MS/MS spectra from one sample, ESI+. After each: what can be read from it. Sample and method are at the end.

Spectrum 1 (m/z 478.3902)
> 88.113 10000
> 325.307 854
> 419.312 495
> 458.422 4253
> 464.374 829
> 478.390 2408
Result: The ion is C29H52NO4+. A better scan would help confirm this. (p = 0.95). Eluted at 299 s.
Peak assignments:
- 88.113 C5H14N+
- 464.374 C28H50NO4+ (loss of CH2)
- 478.390 precursor

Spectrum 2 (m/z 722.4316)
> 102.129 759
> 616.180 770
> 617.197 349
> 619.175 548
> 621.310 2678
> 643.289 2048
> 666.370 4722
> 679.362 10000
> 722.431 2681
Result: Losses from the precursor: C4H8 to 666.370. By mass alone: 102.129 C6H16N+. Eluted at 299 s.

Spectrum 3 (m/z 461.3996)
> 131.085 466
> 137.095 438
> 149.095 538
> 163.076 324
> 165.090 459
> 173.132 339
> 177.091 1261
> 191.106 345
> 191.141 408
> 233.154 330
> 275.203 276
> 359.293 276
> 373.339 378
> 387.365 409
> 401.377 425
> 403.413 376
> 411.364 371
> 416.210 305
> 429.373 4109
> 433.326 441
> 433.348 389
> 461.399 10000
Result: Tentative composition C30H53O3+. (p = 0.79). Eluted at 312 s.
Chance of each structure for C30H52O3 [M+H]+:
- COC(C)(CCCC(C)CCCC(C)CCCC(C)C)CCC1=C(C)C(=O)C(C)=C(C)C1=O, p=0.11
- Schleicherastatin 1, CCC(CC(O)C(C)C1CCC2C3C(OC)C=C4CC(O)CCC4(C)C3CCC12C)C(C)C, p=0.10
- COCc1c(C)c(C)c(O)c2c1OC(C)(CCCC(C)CCCC(C)CCCC(C)C)CC2, p=0.08
- something else, p=0.71
Peak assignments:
- 131.085 C10H11+
- 137.095 C9H13O+
- 149.095 C10H13O+
- 163.076 C10H11O2+
- 165.090 C10H13O2+
- 173.132 C13H17+
- 177.091 C11H13O2+
- 191.106 C12H15O2+
- 233.154 C15H21O2+
- 275.203 C18H27O2+ (loss of C12H26O)
- 359.293 C24H39O2+ (loss of C6H14O)
- 387.365 C27H47O+ (loss of C3H6O2)
- 401.377 C28H49O+ (loss of C2H4O2)
- 411.364 C29H47O+ (loss of CH6O2)
- 429.373 C29H49O2+ (loss of CH4O)
- 461.399 precursor

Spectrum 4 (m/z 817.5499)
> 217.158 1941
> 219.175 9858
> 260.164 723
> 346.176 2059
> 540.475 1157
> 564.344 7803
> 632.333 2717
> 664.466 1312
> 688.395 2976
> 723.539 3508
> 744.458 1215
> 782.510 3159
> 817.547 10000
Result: Ion C48H73N4O7+, likely [M+NH4]+ of C48H69N3O7; structure open. (p = 0.73). Eluted at 318 s.
Chance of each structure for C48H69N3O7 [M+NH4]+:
- CC(C)(C)c1cc(Cn2c(=O)n(Cc3cc(C(C)(C)C)c(O)c(C(C)(C)C)c3)c(=O)n(C(O)c3cc(C(C)(C)C)c(O)c(C(C)(C)C)c3)c2=O)cc(C(C)(C)C)c1O (in silico), p=0.12
- CC(C)(C)c1cc(Cn2c(=O)n(Cc3cc(C(C)(C)C)c(O)c(C(C)(C)C)c3)c(=O)n(Cc3cc(C(C)(C)C)c(O)c(C(C)(C)CO)c3)c2=O)cc(C(C)(C)C)c1O (in silico), p=0.04
- something else, p=0.84
Peak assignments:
- 217.158 C15H21O+
- 219.175 C15H23O+
- 260.164 C16H22NO2+
- 346.176 C18H24N3O4+
- 564.344 C33H46N3O5+
- 632.333 C36H46N3O7+ (loss of C12H27N)
- 664.466 C40H62N3O5+ (loss of C8H11NO2)
- 688.395 C40H54N3O7+ (loss of C8H19N)
- 744.458 C44H62N3O7+ (loss of C4H11N)
- 782.510 C48H68N3O6+ (loss of H2O + NH3)
- 817.547 precursor

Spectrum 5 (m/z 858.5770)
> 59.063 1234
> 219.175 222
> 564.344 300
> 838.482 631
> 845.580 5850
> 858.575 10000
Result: Tentative composition C50H76N5O7+. This ion alone may not settle the call. Eluted at 319 s.

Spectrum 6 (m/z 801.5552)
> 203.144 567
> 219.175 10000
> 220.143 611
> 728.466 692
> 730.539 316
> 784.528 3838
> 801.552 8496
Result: Tentatively Irganox 3114, CC(C)(C)c1cc(Cn2c(=O)n(Cc3cc(C(C)(C)C)c(O)c(C(C)(C)C)c3)c(=O)n(Cc3cc(C(C)(C)C)c(O)c(C(C)(C)C)c3)c2=O)cc(C(C)(C)C)c1O (C48H69N3O6, [M+NH4]+). (p = 0.66). Eluted at 339 s.
Chance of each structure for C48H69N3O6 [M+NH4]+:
- Irganox 3114, CC(C)(C)c1cc(Cn2c(=O)n(Cc3cc(C(C)(C)C)c(O)c(C(C)(C)C)c3)c(=O)n(Cc3cc(C(C)(C)C)c(O)c(C(C)(C)C)c3)c2=O)cc(C(C)(C)C)c1O, p=0.66
- something else, p=0.34
Peak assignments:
- 203.144 C14H19O+
- 219.175 C15H23O+
- 220.143 C12H18N3O+
- 728.466 C44H62N3O6+ (loss of C4H11N)
- 784.528 C48H70N3O6+ (loss of NH3)
- 801.552 precursor

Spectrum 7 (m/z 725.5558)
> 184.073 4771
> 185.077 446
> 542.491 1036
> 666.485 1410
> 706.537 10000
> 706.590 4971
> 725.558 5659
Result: Probably SM 36:4;O2, C41H77N2O6P, as [M+H]+. (p = 0.85). Eluted at 367 s.
Peak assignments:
- 184.073 C5H15NO4P+
- 666.485 C38H69NO6P+ (loss of C3H9N)
- 725.558 precursor

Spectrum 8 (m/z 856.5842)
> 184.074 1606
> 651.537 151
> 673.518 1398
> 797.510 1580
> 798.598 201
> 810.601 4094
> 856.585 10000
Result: Tentative composition C48H84NNaO8P+. Class: Glycerophospholipids. (p = 0.79). Eluted at 402 s.
Peak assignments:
- 797.510 C45H75NaO8P+ (loss of C3H9N)
- 856.585 precursor

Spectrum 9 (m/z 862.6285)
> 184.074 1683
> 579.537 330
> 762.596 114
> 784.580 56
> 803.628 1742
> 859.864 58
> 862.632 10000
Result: Tentative composition C50H89NO8P+. A better scan would help confirm this. (p = 0.68). Eluted at 440 s.
Peak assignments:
- 184.074 C5H15NO4P+
- 579.537 C37H71O4+
- 862.632 precursor

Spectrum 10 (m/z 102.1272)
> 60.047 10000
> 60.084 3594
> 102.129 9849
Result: Tentative composition C6H16N+. Eluted at 466 s.

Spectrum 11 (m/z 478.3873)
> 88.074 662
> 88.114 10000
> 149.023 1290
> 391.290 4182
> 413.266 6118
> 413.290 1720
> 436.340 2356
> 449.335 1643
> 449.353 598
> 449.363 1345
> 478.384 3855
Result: Tentative composition C29H52NO4+. A better scan would help confirm this. (p = 0.76). Eluted at 466 s.
Peak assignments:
- 88.114 C5H14N+
- 149.023 C8H5O3+
- 436.340 C26H46NO4+ (loss of C3H6)
- 449.363 C28H49O4+ (loss of CH3N)

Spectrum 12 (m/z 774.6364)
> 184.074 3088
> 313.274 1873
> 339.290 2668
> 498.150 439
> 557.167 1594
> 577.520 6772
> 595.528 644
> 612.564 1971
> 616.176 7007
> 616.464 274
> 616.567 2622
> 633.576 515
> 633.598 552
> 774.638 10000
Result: Tentative composition C44H89NO7P+. A better scan would help confirm this. (p = 0.72). Eluted at 479 s.
Peak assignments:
- 184.074 C5H15NO4P+
- 313.274 C19H37O3+
- 339.290 C21H39O3+
- 577.520 C37H69O4+ (loss of C7H20NO3P)
- 633.598 C38H82O4P+ (loss of C6H7NO3)
- 774.638 precursor

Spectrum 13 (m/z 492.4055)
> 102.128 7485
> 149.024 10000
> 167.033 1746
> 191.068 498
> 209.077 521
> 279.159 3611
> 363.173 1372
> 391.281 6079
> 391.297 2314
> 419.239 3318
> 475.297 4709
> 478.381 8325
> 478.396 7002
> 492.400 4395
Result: Tentative composition C30H54NO4+. The call may need more than this one scan. Eluted at 484 s.

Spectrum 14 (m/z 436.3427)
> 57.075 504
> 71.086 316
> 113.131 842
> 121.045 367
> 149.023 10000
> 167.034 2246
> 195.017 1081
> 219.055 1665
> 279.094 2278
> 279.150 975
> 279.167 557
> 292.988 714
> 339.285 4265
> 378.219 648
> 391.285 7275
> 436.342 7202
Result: Tentative composition C26H46NO4+. (p = 0.54). Eluted at 487 s.
Chance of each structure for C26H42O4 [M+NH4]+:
- Diisononyl phthalate, CC(C)CCCCCCOC(=O)c1ccccc1C(=O)OCCCCCCC(C)C, p=0.18
- something else, p=0.82
Peak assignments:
- 113.131 C8H17+
- 149.023 C8H5O3+
- 167.034 C8H7O4+
- 391.285 C24H39O4+ (loss of C2H7N)
- 436.342 precursor

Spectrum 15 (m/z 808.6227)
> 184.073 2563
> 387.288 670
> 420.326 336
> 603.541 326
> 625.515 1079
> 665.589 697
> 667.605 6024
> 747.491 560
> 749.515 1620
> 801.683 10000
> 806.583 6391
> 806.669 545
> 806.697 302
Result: The ion is C47H87NO7P+. A better scan would help confirm this. Eluted at 488 s.

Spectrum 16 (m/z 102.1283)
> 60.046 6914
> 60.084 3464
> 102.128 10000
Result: Tentative composition C6H16N+. Eluted at 494 s.

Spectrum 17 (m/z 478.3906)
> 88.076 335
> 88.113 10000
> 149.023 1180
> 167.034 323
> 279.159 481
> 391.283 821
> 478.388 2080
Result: Tentative composition C29H52NO4+. (p = 0.83). Eluted at 494 s.
Peak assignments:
- 88.113 C5H14N+
- 149.023 C8H5O3+
- 279.159 C16H23O4+ (loss of C13H29N)
- 391.283 C24H39O4+ (loss of C5H13N)
- 478.388 precursor

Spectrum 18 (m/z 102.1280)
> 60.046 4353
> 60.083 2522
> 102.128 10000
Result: Tentative composition C6H16N+. Eluted at 507 s.

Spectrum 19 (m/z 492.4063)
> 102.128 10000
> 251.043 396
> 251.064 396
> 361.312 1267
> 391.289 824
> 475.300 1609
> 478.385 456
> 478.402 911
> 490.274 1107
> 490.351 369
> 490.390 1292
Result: Tentative formulas, best first: C30H54NO4+ (63% of fragment height). The first would be C30H53NO4 as [M+H]+. Assuming C30H54NO4+: fragment formulas: 391.289 C24H39O4+, 361.312 C24H41O2+, 102.128 C6H16N+. Eluted at 508 s.

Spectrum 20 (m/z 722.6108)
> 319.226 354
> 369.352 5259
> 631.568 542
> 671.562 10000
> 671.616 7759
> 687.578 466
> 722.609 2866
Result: Tentative composition C47H80NO4+. (p = 0.77). Eluted at 516 s.
Peak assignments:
- 369.352 C27H45+
- 631.568 C41H75O4+ (loss of C6H5N)
- 687.578 C47H75O3+ (loss of H2O + NH3)
- 722.609 precursor

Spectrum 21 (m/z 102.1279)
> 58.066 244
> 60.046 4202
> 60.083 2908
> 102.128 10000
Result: Tentative composition C6H16N+. Eluted at 536 s.

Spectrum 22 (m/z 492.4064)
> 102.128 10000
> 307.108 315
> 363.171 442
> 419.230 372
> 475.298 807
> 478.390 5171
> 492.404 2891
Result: Tentative composition C30H54NO4+. (p = 0.50). Eluted at 544 s.
Peak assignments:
- 102.128 C6H16N+
- 478.390 C29H52NO4+ (loss of CH2)
- 492.404 precursor

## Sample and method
Source: Mus musculus
This injection: time: 10 months; treatment: maternal Mediterranean high-fat diet, no BPA; material: plasma
Study: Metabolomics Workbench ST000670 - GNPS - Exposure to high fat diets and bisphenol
